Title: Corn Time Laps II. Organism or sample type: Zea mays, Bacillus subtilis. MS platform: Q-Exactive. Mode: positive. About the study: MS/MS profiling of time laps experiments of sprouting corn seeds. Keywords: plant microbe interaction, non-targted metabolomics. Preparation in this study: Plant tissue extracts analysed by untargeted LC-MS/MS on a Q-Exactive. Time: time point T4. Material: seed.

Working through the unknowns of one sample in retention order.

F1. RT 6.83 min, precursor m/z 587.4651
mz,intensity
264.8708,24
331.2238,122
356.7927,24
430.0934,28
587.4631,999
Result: Best ion formula, uncertain: C35H64NaO5+. A better scan would help confirm this.
Fragment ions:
  587.4631 C35H64NaO5+ precursor
  331.2238 C19H32NaO3+

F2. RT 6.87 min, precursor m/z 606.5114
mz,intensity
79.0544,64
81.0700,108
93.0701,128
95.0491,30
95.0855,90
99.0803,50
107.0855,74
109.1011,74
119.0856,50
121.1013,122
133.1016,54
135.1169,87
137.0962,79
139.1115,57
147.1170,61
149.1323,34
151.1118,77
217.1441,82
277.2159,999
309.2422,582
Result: C37H68NO5+; most likely C37H64O5 as [M+NH4]+. No structure assigned. Class: Glycerolipids.
Fragment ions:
  309.2422 C19H33O3+
  277.2159 C18H29O2+
  217.1441 C11H21O4+
  151.1118 C10H15O+
  147.1170 C11H15+
  139.1115 C9H15O+
  137.0962 C9H13O+
  135.1169 C10H15+
  133.1016 C10H13+
  121.1013 C9H13+
  119.0856 C9H11+
  109.1011 C8H13+
  107.0855 C8H11+
  99.0803 C6H11O+
  95.0855 C7H11+
  93.0701 C7H9+
  81.0700 C6H9+
  79.0544 C6H7+

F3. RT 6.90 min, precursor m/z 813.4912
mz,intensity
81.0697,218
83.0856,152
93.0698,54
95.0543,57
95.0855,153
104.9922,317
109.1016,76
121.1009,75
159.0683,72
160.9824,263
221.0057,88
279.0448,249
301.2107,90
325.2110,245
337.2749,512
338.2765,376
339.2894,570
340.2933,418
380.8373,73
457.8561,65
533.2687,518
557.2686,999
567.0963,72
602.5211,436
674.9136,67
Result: Small ions: 121.1009 C9H13+, 109.1016 C8H13+, 95.0855 C7H11+, 93.0698 C7H9+, 83.0856 C6H11+, 81.0697 C6H9+.

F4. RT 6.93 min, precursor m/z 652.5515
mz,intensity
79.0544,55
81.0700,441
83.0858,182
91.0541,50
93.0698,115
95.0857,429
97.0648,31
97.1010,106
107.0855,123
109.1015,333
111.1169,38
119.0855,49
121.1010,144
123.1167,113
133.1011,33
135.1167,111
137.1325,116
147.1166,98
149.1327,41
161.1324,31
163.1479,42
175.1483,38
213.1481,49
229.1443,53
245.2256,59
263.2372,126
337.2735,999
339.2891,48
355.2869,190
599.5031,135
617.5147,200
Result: Best ion formula, uncertain: C39H74NO6+.
Fragment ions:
  617.5147 C39H69O5+
  599.5031 C39H67O4+
  355.2869 C24H37NO+•
  339.2891 C21H39O3+
  337.2735 C21H37O3+
  263.2372 C18H31O+
  245.2256 C18H29+
  229.1443 C12H21O4+
  213.1481 C12H21O3+
  163.1479 C12H19+
  149.1327 C11H17+
  147.1166 C11H15+
  137.1325 C10H17+
  135.1167 C10H15+
  123.1167 C9H15+
  121.1010 C9H13+
  119.0855 C9H11+
  109.1015 C8H13+
  107.0855 C8H11+
  97.1010 C7H13+
  95.0857 C7H11+
  93.0698 C7H9+
  91.0541 C7H7+
  83.0858 C6H11+
  81.0700 C6H9+
  79.0544 C6H7+

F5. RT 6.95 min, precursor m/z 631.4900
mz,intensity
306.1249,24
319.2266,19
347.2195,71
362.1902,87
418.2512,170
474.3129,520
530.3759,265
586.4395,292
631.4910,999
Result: Best ion formula, uncertain: C37H68NaO6+. A better scan would help confirm this. Much of the strong signal is not assigned to this ion.

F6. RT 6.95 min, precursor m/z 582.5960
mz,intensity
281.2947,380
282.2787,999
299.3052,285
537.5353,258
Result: [M+NH4]+ of C36H72N2O2; a weak lead is N-[2-(hexadecanoylamino)ethyl]octadecanamide, CCCCCCCCCCCCCCCCCC(=O)NCCNC(=O)CCCCCCCCCCCCCCC or something close to it.
Possible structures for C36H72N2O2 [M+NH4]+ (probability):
  65% N-[2-(hexadecanoylamino)ethyl]octadecanamide, CCCCCCCCCCCCCCCCCC(=O)NCCNC(=O)CCCCCCCCCCCCCCC
  35% none of these
Fragment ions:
  537.5353 C34H69N2O2+
  299.3052 C18H39N2O+
  282.2787 C18H36NO+
  281.2947 C18H37N2+

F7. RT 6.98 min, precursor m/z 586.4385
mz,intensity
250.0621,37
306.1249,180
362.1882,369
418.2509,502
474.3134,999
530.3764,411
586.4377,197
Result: C36H61NO3P+; most likely C36H60NO3P as [M+H]+. No structure assigned. Class: Benzene and substituted derivatives.
Possible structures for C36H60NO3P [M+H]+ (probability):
  11% CCCCN(CCCC)P(=O)(Oc1ccc(C(C)(C)C)cc1C(C)(C)C)Oc1ccc(C(C)(C)C)cc1C(C)(C)C (in silico)
  3% CC(C)(C)c1cc(C(C)(C)C)c(OP(N)(=O)Oc2c(C(C)(C)C)cc(C(C)(C)C)cc2C(C)(C)C)c(C(C)(C)C)c1 (in silico)
  86% none of these
Fragment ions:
  586.4377 C36H61NO3P+ precursor
  530.3764 C32H53NO3P+
  474.3134 C28H45NO3P+
  418.2509 C24H37NO3P+
  362.1882 C20H29NO3P+
  306.1249 C16H21NO3P+

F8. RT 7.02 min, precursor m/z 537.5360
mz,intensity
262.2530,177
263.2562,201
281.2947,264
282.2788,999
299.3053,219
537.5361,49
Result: [M+H]+ of C34H68N2O2; a weak lead is N-[2-(hexadecanoylamino)ethyl]hexadecanamide, CCCCCCCCCCCCCCCC(=O)NCCNC(=O)CCCCCCCCCCCCCCC or something close to it. Class: Fatty Acyls. A better scan would help confirm this.
Possible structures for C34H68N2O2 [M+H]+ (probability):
  66% N-[2-(hexadecanoylamino)ethyl]hexadecanamide, CCCCCCCCCCCCCCCC(=O)NCCNC(=O)CCCCCCCCCCCCCCC
  4% 2-hexyl-N-[2-(2-hexyldecanoylamino)ethyl]decanamide, CCCCCCCCC(CCCCCC)C(=O)NCCNC(=O)C(CCCCCC)CCCCCCCC
  30% none of these
Fragment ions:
  537.5361 C34H69N2O2+ precursor
  299.3053 C18H39N2O+
  282.2788 C18H36NO+
  281.2947 C18H37N2+
  262.2530 C18H32N+

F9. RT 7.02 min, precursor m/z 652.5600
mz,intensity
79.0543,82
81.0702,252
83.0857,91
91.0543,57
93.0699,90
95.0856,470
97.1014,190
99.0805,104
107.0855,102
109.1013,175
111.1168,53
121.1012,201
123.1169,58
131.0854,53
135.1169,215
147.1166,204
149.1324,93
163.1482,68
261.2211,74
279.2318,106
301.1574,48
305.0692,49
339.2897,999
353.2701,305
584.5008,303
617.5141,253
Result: Small ions: 163.1482 C12H19+, 149.1324 C11H17+, 147.1166 C11H15+, 135.1169 C10H15+, 131.0854 C10H11+, 123.1169 C9H15+, 121.1012 C9H13+, 111.1168 C8H15+, 109.1013 C8H13+, 107.0855 C8H11+, 97.1014 C7H13+, 95.0856 C7H11+, 93.0699 C7H9+, 91.0543 C7H7+, 83.0857 C6H11+, 81.0702 C6H9+, 79.0543 C6H7+.

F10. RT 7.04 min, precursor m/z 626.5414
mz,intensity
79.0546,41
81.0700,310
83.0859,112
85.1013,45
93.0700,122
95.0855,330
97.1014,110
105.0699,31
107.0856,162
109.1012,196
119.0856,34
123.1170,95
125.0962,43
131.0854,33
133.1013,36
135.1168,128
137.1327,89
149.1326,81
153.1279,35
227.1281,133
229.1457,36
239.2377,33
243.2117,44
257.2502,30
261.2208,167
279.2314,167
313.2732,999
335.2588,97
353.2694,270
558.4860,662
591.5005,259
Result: Small ions: 149.1326 C11H17+, 137.1327 C10H17+, 135.1168 C10H15+, 123.1170 C9H15+, 109.1012 C8H13+, 107.0856 C8H11+, 97.1014 C7H13+, 95.0855 C7H11+, 93.0700 C7H9+, 83.0859 C6H11+, 81.0700 C6H9+.

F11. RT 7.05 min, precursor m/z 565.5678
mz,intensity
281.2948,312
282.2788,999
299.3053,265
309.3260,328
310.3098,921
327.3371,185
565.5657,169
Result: Likely N-[2-(hexadecanoylamino)ethyl]octadecanamide, CCCCCCCCCCCCCCCCCC(=O)NCCNC(=O)CCCCCCCCCCCCCCC or a close isomer (C36H72N2O2, [M+H]+). Class: Fatty Acyls.
Possible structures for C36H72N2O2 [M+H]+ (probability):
  73% N-[2-(hexadecanoylamino)ethyl]octadecanamide, CCCCCCCCCCCCCCCCCC(=O)NCCNC(=O)CCCCCCCCCCCCCCC
  27% none of these
Fragment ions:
  565.5657 C36H73N2O2+ precursor
  327.3371 C20H43N2O+
  310.3098 C20H40NO+
  309.3260 C20H41N2+
  299.3053 C18H39N2O+
  282.2788 C18H36NO+
  281.2948 C18H37N2+

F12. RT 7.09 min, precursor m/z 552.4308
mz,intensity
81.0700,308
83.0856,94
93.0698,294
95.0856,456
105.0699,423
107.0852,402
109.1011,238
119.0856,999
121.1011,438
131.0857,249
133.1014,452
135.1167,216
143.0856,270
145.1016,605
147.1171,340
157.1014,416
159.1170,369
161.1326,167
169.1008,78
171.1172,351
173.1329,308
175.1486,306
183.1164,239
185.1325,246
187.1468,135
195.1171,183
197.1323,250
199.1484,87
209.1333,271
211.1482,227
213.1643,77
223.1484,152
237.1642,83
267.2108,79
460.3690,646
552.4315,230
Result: Small ions: 173.1329 C13H17+, 171.1172 C13H15+, 169.1008 C13H13+, 161.1326 C12H17+, 159.1170 C12H15+, 157.1014 C12H13+, 147.1171 C11H15+, 145.1016 C11H13+, 143.0856 C11H11+, 135.1167 C10H15+, 133.1014 C10H13+, 131.0857 C10H11+, 121.1011 C9H13+, 119.0856 C9H11+, 109.1011 C8H13+, 107.0852 C8H11+, 105.0699 C8H9+, 95.0856 C7H11+, 93.0698 C7H9+, 83.0856 C6H11+, 81.0700 C6H9+. Tentative formulas, best first: C38H54N3+ 0.08.

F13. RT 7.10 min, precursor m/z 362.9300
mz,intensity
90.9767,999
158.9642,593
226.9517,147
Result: Probably not a sample metabolite as such: salt cluster ion, C2H9O10SNa6+.

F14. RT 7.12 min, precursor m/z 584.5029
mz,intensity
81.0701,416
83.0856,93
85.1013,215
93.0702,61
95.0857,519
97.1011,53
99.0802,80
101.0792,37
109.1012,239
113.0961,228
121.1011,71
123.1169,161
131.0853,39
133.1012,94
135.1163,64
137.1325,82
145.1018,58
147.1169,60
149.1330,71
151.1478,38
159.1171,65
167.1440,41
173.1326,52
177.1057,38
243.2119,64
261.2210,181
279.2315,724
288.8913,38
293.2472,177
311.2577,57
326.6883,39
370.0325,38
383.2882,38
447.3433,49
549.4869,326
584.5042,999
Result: Tentatively the lipid Cer 36:3;O2 (C36H67NO3, [M+Na]+). Another ion of the same compound would help confirm this.
Fragment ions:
  584.5042 C36H67NNaO3+ precursor
  311.2577 C19H35O3+
  293.2472 C19H33O2+
  279.2315 C18H31O2+
  261.2210 C18H29O+
  243.2119 C18H27+
  173.1326 C13H17+
  167.1440 C11H19O+
  159.1171 C12H15+
  151.1478 C11H19+
  149.1330 C11H17+
  147.1169 C11H15+
  145.1018 C11H13+
  137.1325 C10H17+
  135.1163 C10H15+
  133.1012 C10H13+
  131.0853 C10H11+
  123.1169 C9H15+
  121.1011 C9H13+
  113.0961 C7H13O+
  109.1012 C8H13+
  99.0802 C6H11O+
  97.1011 C7H13+
  95.0857 C7H11+
  93.0702 C7H9+
  85.1013 C6H13+
  83.0856 C6H11+
  81.0701 C6H9+

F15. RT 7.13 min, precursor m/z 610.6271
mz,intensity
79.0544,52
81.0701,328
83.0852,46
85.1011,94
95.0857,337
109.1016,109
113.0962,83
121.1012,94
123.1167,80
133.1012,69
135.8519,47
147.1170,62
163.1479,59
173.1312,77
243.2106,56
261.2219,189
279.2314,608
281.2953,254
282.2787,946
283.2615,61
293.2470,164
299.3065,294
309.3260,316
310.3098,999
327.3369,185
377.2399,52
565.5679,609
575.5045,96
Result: Losses from the precursor: C2H7N to 565.5679. Small ions: 163.1479 C12H19+, 147.1170 C11H15+, 133.1012 C10H13+, 123.1167 C9H15+, 121.1012 C9H13+, 113.0962 C7H13O+, 109.1016 C8H13+, 95.0857 C7H11+, 85.1011 C6H13+, 81.0701 C6H9+, 79.0544 C6H7+.

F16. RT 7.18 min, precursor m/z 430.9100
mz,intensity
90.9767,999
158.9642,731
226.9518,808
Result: Likely inorganic or metal-containing ion.
